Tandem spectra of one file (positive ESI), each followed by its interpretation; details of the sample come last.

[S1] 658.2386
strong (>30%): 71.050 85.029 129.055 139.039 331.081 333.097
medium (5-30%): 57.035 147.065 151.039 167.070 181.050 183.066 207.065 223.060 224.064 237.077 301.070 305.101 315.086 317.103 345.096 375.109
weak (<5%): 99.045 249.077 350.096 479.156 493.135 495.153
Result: By mass alone: 147.065 C6H11O4+, 139.039 C7H7O3+, 129.055 C6H9O3+, 85.029 C4H5O2+, 71.050 C4H7O+. RT = 4.1 min

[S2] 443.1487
strong (>30%): 161.060 [C10H9O2+] 193.086 [C11H13O3+] 251.069 [C8H15N2O5S+ (C11H12O3 lost)]
medium (5-30%): 122.027 [C3H8NO2S+] 130.050 [C5H8NO3+] 133.065 [C9H9O+]
weak (<5%): 105.070 234.043
Result: Ion C19H27N2O8S+, likely [M+H]+ of C19H26N2O8S; structure open. (p = 0.86). RT = 4.3 min.
Ranked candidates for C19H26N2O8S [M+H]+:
  0.27 N-gamma-glutamyl-S-sinapyl-cysteine, COc1cc(C=CCSCC(NC(=O)CCC(N)C(=O)O)C(=O)O)cc(OC)c1O
  0.73 something else

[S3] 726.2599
strong (>30%): 181.050 [C9H9O4+] 400.139 [C21H22NO7+] 418.150 [C21H24NO8+]
medium (5-30%): 223.061 [C11H11O5+] 383.112 418.094
weak (<5%): 50.930 70.066 85.029 [C4H5O2+] 223.124 228.906 262.105 272.247 316.048 363.957 501.015 526.413 674.307
Result: Ion C33H44NO17+, likely [M+H]+ of C33H43NO17; structure open. (p = 0.71). RT = 3.6 min

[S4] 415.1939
strong (>30%): 253.141 [C12H22NaO4+ (C6H10O5 lost)] 415.193 [C18H32NaO9+ precursor]
medium (5-30%): 185.042 [C6H10NaO5+]
Result: Ion C18H32NaO9+, likely [M+Na]+ of C18H32O9; structure open. A better scan would help confirm this. (p = 0.73). RT = 4.2 min

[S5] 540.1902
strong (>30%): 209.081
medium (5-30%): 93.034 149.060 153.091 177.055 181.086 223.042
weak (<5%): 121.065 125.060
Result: Ranked ion formulas (unconfirmed): C19H35NNaO15+ (score 0.52, explains 100%); C25H34NO10S+ (score 0.39, explains 100%). If right, neutral C19H35NO15, [M+Na]+. Assuming C19H35NNaO15+: assigned ions: 223.042 C5H12NaO8+, 209.081 C11H13O4+, 181.086 C10H13O3+, 177.055 C10H9O3+, 153.091 C9H13O2+, 149.060 C9H9O2+, 121.065 C8H9O+, 93.034 C6H5O+. RT = 4.2 min

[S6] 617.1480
strong (>30%): 599.138 [C27H28NaO14+ (H2O lost)] 617.149 [C27H30NaO15+ precursor]
medium (5-30%): 82.868 161.075 384.152 390.135 479.096 [C23H20NaO10+ (C4H10O5 lost)] 491.100 [C26H19O10+ (CH11NaO5 lost)] 497.105 [C23H22NaO11+ (C4H8O4 lost)] 509.107 527.115 [C24H24NaO12+ (C3H6O3 lost)] 581.125
Result: [M+Na]+ of C27H30O15, probably Vicenin 2, O=c1cc(-c2ccc(O)cc2)oc2c(C3OC(CO)C(O)C(O)C3O)c(O)c(C3OC(CO)C(O)C(O)C3O)c(O)c12. Likely class: Flavonoids. (p = 0.81). RT = 3.4 min.
Ranked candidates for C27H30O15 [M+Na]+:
  0.81 Vicenin 2, O=c1cc(-c2ccc(O)cc2)oc2c(C3OC(CO)C(O)C(O)C3O)c(O)c(C3OC(CO)C(O)C(O)C3O)c(O)c12
  0.04 O=c1c(-c2ccc(O)cc2)coc2c(C3OC(CO)C(O)C(O)C3O)c(O)c(C3OC(CO)C(O)C(O)C3O)c(O)c12
  0.15 something else

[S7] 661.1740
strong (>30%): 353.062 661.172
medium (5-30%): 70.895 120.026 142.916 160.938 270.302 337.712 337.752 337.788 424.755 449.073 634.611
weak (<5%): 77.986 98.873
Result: The ion is C29H34NaO16+. A better scan would help confirm this. RT = 2.4 min

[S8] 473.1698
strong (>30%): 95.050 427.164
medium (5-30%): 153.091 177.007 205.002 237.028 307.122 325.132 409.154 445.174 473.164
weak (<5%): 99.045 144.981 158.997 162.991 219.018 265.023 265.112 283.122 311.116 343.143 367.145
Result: Losses from the precursor: CH2O2 to 427.164. By mass alone: 153.091 C9H13O2+, 95.050 C6H7O+. RT = 4.0 min

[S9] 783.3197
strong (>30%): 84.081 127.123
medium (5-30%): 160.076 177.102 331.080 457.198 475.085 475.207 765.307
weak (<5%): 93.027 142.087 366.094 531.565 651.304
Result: By mass alone: 127.123 C7H15N2+, 84.081 C5H10N+. RT = 1.9 min

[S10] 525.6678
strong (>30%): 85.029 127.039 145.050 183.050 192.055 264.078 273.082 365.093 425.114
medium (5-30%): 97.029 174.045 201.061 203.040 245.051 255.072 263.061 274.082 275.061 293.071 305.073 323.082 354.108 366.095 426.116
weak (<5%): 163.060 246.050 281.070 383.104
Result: By mass alone: 127.039 C6H7O3+, 97.029 C5H5O2+, 85.029 C4H5O2+. RT = 1.9 min

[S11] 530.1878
strong (>30%): 139.039 [C7H7O3+] 305.102 [C16H17O6+] 333.097 [C17H17O7+ (C6H15NO6 lost)]
medium (5-30%): 69.927 151.039 [C8H7O3+] 167.072 183.065 [C9H11O4+] 195.065 [C10H11O4+] 207.065 [C11H11O4+] 240.272 320.084 337.714 337.750 409.359
weak (<5%): 54.004
Result: Best ion formula, uncertain: C23H32NO13+. (p = 0.65). RT = 3.0 min

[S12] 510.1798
strong (>30%): 205.086 [C12H13O3+] 209.081 [C11H13O4+]
medium (5-30%): 93.034 [C6H5O+] 119.050 [C8H7O+] 147.044 [C9H7O2+] 149.060 [C9H9O2+] 151.075 [C9H11O2+] 153.091 [C9H13O2+] 161.060 [C10H9O2+] 167.070 [C9H11O3+] 177.055 [C10H9O3+] 179.070 [C10H11O3+] 181.086 [C10H13O3+] 187.075 [C12H11O2+] 191.071 [C11H11O3+] 192.079 235.096 [C13H15O4+] 339.121
weak (<5%): 121.065 [C8H9O+] 175.075 223.043 371.150
Result: Best ion formula, uncertain: C24H32NO9S+. (p = 0.79). RT = 4.0 min

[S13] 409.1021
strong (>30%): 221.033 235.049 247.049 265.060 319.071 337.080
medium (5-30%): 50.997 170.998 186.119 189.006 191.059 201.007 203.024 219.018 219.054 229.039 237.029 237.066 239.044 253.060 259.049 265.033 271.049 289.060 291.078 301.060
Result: Losses from the precursor: C6H10O5 to 247.049, C6H12O6 to 229.039. RT = 2.9 min

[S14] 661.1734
strong (>30%): 353.063 [C17H14NaO7+] 661.174 [C29H34NaO16+ precursor]
medium (5-30%): 499.140
weak (<5%): 371.075 494.029
Result: [M+Na]+ of C29H34O16; probably tricin 7-O-neohesperidoside, COc1cc(-c2cc(=O)c3c(O)cc(OC4OC(CO)C(O)C(O)C4OC4OC(C)C(O)C(O)C4O)cc3o2)cc(OC)c1O or a near isomer. Likely class: Flavonoids. (p = 0.71). RT = 3.2 min.
Ranked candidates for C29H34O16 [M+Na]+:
  0.07 tricin 7-O-neohesperidoside, COc1cc(-c2cc(=O)c3c(O)cc(OC4OC(CO)C(O)C(O)C4OC4OC(C)C(O)C(O)C4O)cc3o2)cc(OC)c1O
  0.03 Tricin 7-rutinoside, COc1cc(-c2cc(=O)c3c(O)cc(OC4OC(COC5OC(C)C(O)C(O)C5O)C(O)C(O)C4O)cc3o2)cc(OC)c1O
  0.90 something else

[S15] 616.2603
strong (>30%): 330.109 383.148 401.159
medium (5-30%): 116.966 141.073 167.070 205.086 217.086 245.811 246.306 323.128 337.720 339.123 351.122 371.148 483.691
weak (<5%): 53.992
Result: The ion is C28H42NO14+. A better scan would help confirm this. Much of the strong signal is not assigned to this ion. RT = 3.1 min

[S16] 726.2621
strong (>30%): 181.049 [C9H9O4+] 400.139 [C21H22NO7+] 418.150 [C21H24NO8+]
medium (5-30%): 223.060 [C11H11O5+] 383.112 [C21H19O7+] 708.249 [C33H42NO16+ (H2O lost)]
weak (<5%): 70.066 85.029 401.122 562.193 580.202
Result: Ion C33H44NO17+, likely [M+H]+ of C33H43NO17; structure open. (p = 0.72). RT = 1.9 min

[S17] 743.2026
strong (>30%): 383.095 [C15H20NaO10+]
medium (5-30%): 185.042 [C6H10NaO5+] 188.070 205.097 221.042 [C9H10NaO5+]
weak (<5%): 229.189 326.794 374.872
Result: Best ion formula, uncertain: C30H40NaO20+. (p = 0.90). RT = 3.4 min

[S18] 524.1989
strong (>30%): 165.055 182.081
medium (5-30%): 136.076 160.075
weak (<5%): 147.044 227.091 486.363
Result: By mass alone: 136.076 C8H10NO+. RT = 1.9 min

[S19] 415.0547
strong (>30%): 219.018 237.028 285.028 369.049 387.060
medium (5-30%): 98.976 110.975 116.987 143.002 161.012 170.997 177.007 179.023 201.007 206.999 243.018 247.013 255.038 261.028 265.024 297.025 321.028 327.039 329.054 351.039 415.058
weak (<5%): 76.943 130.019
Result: Reads as metal adduct ion. (p = 0.83). RT = 3.3 min

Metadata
Organism: Goeppertia ornata
MS platform: Orbitrap Fusion
Study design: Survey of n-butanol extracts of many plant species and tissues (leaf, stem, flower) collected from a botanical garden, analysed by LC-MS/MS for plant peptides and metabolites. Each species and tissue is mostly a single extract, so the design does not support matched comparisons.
Setting: botanical garden, adult live plants
Material: leaf
Project: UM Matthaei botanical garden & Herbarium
